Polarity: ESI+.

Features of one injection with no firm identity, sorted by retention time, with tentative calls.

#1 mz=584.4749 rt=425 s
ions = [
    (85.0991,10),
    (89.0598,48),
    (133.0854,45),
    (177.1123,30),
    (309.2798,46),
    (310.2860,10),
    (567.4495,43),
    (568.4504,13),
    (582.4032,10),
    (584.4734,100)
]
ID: Likely formula C30H62O9 ([M+NH4]+, ion C30H66NO9+). Likely class: Organooxygen compounds.
Assigned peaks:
- 89.0598 C4H9O2+
- 177.1123 C8H17O4+
- 309.2798 C20H37O2+
- 584.4734 precursor
Ranked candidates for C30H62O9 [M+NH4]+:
- CCCCCCCCCCCCCCOCCOCCOCCOCCOCCOCCOCCOCCO, p=0.51
- something else, p=0.49

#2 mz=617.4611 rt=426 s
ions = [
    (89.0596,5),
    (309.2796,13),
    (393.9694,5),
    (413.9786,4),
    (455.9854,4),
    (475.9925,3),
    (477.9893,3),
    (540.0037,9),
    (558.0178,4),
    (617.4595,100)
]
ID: Fragments with one fitting formula: 89.0596 C4H9O2+. Often a marker: 89.0596 (polyethylene glycol unit); isomers are possible. No formula scored well. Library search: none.

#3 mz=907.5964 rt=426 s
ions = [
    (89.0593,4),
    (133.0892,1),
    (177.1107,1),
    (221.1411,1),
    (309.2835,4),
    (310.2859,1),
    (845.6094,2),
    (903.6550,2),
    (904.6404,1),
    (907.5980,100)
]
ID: Fragments with one fitting formula: 89.0593 C4H9O2+. Often a marker: 89.0593 (polyethylene glycol unit); isomers are possible. No formula scored well. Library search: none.

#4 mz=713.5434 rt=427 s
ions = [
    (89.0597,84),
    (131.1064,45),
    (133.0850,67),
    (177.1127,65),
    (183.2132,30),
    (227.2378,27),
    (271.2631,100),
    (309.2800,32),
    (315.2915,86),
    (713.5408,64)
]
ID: Fragments with one fitting formula: 89.0597 C4H9O2+. Often a marker: 89.0597 (polyethylene glycol unit); isomers are possible. No formula scored well. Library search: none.

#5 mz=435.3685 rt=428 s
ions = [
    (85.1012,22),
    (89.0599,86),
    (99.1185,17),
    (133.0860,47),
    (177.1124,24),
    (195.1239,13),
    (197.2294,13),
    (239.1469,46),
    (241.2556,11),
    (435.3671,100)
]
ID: Likely formula C24H50O6 ([M+H]+, ion C24H51O6+). This scan alone may not settle the call.
Assigned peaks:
- 85.1012 C6H13+
- 435.3671 precursor
Ranked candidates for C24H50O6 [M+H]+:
- CCCCCCCCCCCCCCOCCOCCOCCOCCOCCO, p=0.34
- CCCCCCCCOCCOCCOCCOCCOCCOCCCCCC, p=0.17
- CCCCCCCCCCOCCOCCOCCOCCOCCOCCCC, p=0.04
- CCCCCCCOCCOCCOCCOCCOCCOCCCCCCC, p=0.04
- something else, p=0.41

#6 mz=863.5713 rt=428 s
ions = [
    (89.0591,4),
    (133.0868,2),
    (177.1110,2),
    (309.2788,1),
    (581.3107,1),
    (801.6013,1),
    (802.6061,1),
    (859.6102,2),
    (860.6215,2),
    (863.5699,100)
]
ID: Fragments with one fitting formula: 89.0591 C4H9O2+. Often a marker: 89.0591 (polyethylene glycol unit); isomers are possible. No formula scored well. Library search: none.

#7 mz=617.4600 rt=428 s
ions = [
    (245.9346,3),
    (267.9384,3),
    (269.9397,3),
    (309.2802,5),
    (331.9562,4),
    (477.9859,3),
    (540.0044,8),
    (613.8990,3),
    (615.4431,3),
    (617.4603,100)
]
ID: No formula scored well. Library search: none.

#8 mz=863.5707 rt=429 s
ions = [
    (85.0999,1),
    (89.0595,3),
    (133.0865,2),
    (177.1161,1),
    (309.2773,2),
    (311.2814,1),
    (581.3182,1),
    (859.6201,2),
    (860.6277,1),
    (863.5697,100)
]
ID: Fragments with one fitting formula: 89.0595 C4H9O2+. Often a marker: 89.0595 (polyethylene glycol unit); isomers are possible. No formula scored well. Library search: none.

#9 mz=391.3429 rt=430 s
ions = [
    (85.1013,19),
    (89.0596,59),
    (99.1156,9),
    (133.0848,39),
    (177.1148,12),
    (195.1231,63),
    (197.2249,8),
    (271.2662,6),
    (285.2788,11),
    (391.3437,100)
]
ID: Likely formula C22H46O5 ([M+H]+, ion C22H47O5+). This scan alone may not settle the call.
Assigned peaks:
- 85.1013 C6H13+
- 195.1231 C8H19O5+
- 285.2788 C18H37O2+
- 391.3437 precursor
Ranked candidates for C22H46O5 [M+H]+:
- 2-[2-[2-(2-tetradecoxyethoxy)ethoxy]ethoxy]ethanol, CCCCCCCCCCCCCCOCCOCCOCCOCCO, p=0.30
- 1-[2-[2-[2-(2-hexoxyethoxy)ethoxy]ethoxy]ethoxy]octane, CCCCCCCCOCCOCCOCCOCCOCCCCCC, p=0.06
- 2-[2-[2-(2-tetradecan-6-yloxyethoxy)ethoxy]ethoxy]ethanol, CCCCCCCCC(CCCCC)OCCOCCOCCOCCO, p=0.05
- 1-[2-[2-[2-(2-heptoxyethoxy)ethoxy]ethoxy]ethoxy]heptane, CCCCCCCOCCOCCOCCOCCOCCCCCCC, p=0.04
- 3-[2-[2-(2-tridecoxyethoxy)ethoxy]ethoxy]propan-1-ol, CCCCCCCCCCCCCOCCOCCOCCOCCCO, p=0.04
- something else, p=0.51

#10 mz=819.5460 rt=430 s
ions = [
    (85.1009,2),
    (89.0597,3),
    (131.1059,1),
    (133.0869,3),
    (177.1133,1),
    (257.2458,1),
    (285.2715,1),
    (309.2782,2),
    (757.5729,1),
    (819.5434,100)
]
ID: Ion formula probably C43H79O14+.

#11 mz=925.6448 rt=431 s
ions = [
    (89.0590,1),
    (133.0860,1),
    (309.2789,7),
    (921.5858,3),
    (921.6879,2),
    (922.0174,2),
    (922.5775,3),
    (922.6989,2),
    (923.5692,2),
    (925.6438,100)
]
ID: No formula scored well. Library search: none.

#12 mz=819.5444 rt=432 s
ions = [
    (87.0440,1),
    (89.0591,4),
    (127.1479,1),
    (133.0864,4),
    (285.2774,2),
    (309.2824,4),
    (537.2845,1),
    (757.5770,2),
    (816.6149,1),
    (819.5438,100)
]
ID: Fragments with one fitting formula: 127.1479 C9H19+, 87.0440 C4H7O2+. No formula scored well. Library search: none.

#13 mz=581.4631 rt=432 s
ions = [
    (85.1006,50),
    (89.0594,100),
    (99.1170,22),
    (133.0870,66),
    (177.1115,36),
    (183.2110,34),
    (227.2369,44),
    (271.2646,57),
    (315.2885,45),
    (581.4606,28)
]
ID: Tentatively CCCCCCCCCCCCOCC(C)OCC(C)OCC(C)OCCOCCOCCOCCOCCO or a related isomer (C31H64O9, [M+H]+). Likely class: Organooxygen compounds.
Assigned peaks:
- 85.1006 C6H13+
- 99.1170 C7H15+
- 183.2110 C13H27+
- 227.2369 C15H31O+
- 315.2885 C19H39O3+
- 581.4606 precursor

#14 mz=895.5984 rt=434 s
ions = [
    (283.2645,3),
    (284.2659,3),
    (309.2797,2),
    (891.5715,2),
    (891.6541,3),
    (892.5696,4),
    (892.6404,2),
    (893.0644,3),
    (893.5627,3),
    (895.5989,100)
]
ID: Ion formula probably C44H88NaO16+. Another ion of the same compound would help confirm this.

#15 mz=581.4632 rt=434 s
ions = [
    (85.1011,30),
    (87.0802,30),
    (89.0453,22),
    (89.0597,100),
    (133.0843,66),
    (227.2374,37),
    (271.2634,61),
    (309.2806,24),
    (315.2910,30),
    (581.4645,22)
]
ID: Tentatively CCCCCCCCCCCCOCC(C)OCC(C)OCC(C)OCCOCCOCCOCCOCCO or a related isomer (C31H64O9, [M+H]+). Likely class: Organooxygen compounds.
Assigned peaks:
- 85.1011 C6H13+
- 87.0802 C5H11O+
- 227.2374 C15H31O+
- 271.2634 C17H35O2+
- 581.4645 precursor

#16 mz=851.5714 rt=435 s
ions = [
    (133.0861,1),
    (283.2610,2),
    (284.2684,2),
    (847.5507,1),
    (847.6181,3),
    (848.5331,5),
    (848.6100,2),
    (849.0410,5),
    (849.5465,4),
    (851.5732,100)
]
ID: Ion formula probably C42H84NaO15+. Another ion of the same compound would help confirm this.

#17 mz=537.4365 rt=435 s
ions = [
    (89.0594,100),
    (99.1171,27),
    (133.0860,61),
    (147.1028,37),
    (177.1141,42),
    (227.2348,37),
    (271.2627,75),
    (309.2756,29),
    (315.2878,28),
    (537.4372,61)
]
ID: Ion formula probably C29H61O8+. Another ion of the same compound would help confirm this.
Assigned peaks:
- 99.1171 C7H15+
- 271.2627 C17H35O2+
- 537.4372 precursor

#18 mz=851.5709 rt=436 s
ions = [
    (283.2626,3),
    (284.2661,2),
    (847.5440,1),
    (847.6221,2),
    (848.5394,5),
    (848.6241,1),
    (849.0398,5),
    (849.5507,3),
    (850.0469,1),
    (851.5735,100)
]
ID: Ion formula probably C42H84NaO15+. Another ion of the same compound would help confirm this.

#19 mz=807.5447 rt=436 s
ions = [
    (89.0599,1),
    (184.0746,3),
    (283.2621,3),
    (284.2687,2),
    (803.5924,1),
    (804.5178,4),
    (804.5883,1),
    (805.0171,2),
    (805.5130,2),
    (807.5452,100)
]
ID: Fragments with one fitting formula: 89.0599 C4H9O2+. Often a marker: 89.0599 (polyethylene glycol unit); isomers are possible. No formula scored well. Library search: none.

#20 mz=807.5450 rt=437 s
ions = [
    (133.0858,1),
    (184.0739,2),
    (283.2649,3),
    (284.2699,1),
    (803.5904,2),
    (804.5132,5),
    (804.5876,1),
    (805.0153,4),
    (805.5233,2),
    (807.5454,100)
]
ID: No formula scored well. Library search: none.

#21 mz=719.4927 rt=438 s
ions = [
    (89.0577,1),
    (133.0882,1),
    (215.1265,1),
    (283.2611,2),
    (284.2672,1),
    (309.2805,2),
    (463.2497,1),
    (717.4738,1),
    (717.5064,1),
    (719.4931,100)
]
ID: Ion formula probably C36H72NaO12+.

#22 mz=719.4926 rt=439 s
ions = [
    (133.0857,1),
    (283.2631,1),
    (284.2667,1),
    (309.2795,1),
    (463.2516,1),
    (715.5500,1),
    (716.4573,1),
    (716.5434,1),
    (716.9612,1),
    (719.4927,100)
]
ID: Ion formula probably C36H72NaO12+. This scan alone may not settle the call.

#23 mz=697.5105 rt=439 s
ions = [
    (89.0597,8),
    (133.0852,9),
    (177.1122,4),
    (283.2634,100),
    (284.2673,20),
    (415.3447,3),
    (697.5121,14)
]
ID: Ion formula probably C36H73O12+. Another ion of the same compound would help confirm this.
Assigned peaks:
- 89.0597 C4H9O2+
- 177.1122 C8H17O4+
- 283.2634 C18H35O2+
- 697.5121 precursor

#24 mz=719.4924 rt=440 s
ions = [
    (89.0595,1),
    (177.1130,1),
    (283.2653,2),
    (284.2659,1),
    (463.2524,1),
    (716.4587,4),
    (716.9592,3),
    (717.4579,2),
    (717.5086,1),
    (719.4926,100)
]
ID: Ion formula probably C36H72NaO12+.

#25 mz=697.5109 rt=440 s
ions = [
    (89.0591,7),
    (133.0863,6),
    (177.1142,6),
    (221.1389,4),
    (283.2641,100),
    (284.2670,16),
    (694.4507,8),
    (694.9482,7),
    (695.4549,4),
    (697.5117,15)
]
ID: Ion formula probably C36H73O12+. Another ion of the same compound would help confirm this.
Assigned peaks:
- 89.0591 C4H9O2+
- 283.2641 C18H35O2+
- 697.5117 precursor

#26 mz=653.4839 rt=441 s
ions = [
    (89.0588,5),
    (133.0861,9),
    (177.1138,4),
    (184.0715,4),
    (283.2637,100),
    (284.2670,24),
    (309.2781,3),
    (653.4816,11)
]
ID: Ion formula probably C34H69O11+. This scan alone may not settle the call.
Assigned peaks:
- 89.0588 C4H9O2+
- 283.2637 C18H35O2+
- 653.4816 precursor
Ranked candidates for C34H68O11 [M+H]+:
- CCCCCCCCCCCCCCCC(=O)OCCOCCOCCOCCOCCOCCOCCOCCOCCO, p=0.10
- something else, p=0.90

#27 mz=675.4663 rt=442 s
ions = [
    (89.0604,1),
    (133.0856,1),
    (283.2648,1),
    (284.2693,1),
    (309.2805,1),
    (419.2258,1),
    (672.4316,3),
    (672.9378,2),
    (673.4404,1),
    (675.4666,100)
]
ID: Ion formula probably C34H68NaO11+.

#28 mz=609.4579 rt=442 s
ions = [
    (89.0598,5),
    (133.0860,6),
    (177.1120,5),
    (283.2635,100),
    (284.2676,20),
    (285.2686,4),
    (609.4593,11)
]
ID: [M+H]+ of C32H64O10; probably CCCCCCCCCCCCCCCC(=O)OCCOCCOCCOCCOCCOCCOCCOCCO or a near isomer. Likely class: Fatty Acyls.
Assigned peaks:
- 89.0598 C4H9O2+
- 177.1120 C8H17O4+
- 283.2635 C18H35O2+
- 609.4593 precursor
Ranked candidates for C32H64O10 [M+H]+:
- CCCCCCCCCCCCCCCC(=O)OCCOCCOCCOCCOCCOCCOCCOCCO, p=0.73
- something else, p=0.27

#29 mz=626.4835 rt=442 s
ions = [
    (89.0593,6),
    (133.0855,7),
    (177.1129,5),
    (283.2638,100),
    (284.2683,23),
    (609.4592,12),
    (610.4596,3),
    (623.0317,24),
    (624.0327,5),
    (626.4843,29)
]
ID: [M+NH4]+ of C32H64O10; probably CCCCCCCCCCCCCCCC(=O)OCCOCCOCCOCCOCCOCCOCCOCCO or a near isomer. Likely class: Fatty Acyls.
Assigned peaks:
- 89.0593 C4H9O2+
- 177.1129 C8H17O4+
- 283.2638 C18H35O2+
- 609.4592 C32H65O10+ (NH3 lost)
- 626.4843 precursor
Ranked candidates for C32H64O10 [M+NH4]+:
- CCCCCCCCCCCCCCCC(=O)OCCOCCOCCOCCOCCOCCOCCOCCO, p=0.70
- something else, p=0.30

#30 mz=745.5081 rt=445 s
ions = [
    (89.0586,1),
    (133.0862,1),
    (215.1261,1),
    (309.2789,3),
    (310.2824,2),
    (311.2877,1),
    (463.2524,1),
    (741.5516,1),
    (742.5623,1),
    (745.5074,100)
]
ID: Ion formula probably C38H74NaO12+.
